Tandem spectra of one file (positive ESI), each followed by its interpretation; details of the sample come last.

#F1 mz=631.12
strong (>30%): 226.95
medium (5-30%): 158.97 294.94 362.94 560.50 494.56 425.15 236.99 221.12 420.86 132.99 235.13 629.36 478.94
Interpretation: Likely inorganic or metal-containing ion. Confidence 0.65. RT = 667 s

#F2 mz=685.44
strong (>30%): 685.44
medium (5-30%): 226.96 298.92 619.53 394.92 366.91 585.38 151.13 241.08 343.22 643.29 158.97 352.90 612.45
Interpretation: Best ion formula, uncertain: C42H63NaO4P+. This ion alone may not settle the call. RT = 671 s

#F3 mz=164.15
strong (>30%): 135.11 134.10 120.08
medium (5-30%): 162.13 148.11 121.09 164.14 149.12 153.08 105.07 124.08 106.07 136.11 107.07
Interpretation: Best ion formula, uncertain: C11H18N+. A better scan would help confirm this. RT = 675 s

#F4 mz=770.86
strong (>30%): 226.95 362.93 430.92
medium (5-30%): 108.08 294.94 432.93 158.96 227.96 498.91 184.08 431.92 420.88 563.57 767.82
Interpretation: Likely salt cluster ion: C11H7O18F6Na10+. A better scan would help confirm this. Confidence 0.88. RT = 679 s

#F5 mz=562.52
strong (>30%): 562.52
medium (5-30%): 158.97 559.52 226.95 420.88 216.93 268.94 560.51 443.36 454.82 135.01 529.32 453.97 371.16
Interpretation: Likely inorganic or metal-containing ion. Confidence 0.65. RT = 682 s

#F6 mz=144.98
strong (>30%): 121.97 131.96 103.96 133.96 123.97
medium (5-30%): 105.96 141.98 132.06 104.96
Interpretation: Likely inorganic or metal-containing ion. A better scan would help confirm this. Confidence 0.78. RT = 686 s

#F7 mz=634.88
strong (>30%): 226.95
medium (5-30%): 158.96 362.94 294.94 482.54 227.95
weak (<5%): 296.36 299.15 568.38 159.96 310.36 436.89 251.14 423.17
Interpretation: Likely inorganic or metal-containing ion. Confidence 0.65. RT = 689 s

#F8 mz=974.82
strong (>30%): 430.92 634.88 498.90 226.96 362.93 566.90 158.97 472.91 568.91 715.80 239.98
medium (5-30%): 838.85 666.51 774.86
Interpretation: Best ion formula, uncertain: C63H108NO6+. A better scan would help confirm this. RT = 696 s

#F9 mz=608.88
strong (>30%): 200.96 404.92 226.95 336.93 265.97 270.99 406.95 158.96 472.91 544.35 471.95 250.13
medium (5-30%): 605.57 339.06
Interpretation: Likely inorganic or metal-containing ion. Confidence 0.65. RT = 696 s

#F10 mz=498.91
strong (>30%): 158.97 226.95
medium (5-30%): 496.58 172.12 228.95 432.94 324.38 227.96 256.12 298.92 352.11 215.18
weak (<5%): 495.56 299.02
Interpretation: Likely inorganic or metal-containing ion. Confidence 0.80. RT = 700 s

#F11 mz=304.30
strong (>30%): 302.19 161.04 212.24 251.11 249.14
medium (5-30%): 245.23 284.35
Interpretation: Composition C21H38N+; not identified further. A better scan would help confirm this. RT = 701 s

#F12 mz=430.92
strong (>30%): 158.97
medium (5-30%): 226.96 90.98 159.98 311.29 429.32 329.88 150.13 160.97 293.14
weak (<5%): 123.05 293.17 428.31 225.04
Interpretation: Likely inorganic or metal-containing ion. Confidence 0.80. RT = 701 s

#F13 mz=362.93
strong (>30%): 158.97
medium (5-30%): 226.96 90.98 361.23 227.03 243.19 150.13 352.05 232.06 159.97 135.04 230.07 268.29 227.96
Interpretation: Likely inorganic or metal-containing ion. Confidence 0.80. RT = 701 s

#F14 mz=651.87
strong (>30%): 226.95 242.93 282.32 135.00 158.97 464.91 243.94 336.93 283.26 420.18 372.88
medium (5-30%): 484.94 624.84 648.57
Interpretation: Likely inorganic or metal-containing ion. Confidence 0.65. RT = 702 s

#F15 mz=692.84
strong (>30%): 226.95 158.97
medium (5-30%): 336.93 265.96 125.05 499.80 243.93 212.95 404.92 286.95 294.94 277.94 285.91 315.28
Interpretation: Likely inorganic or metal-containing ion. Confidence 0.65. RT = 703 s

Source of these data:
Species: Homo sapiens
MS platform: maXis
Study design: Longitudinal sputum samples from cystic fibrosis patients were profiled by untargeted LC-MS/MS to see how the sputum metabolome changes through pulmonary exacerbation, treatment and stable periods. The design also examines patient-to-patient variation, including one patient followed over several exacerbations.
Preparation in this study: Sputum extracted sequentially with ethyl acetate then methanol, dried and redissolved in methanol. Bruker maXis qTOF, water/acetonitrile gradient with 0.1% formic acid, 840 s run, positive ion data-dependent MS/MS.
Extract: ethyl acetate then methanol
Method: Bruker maXis qTOF, positive mode, LC-MS/MS
Material: sputum
Clinical group: cystic fibrosis
Data set: CF Sputum Samples Exacerbation Longitudinal
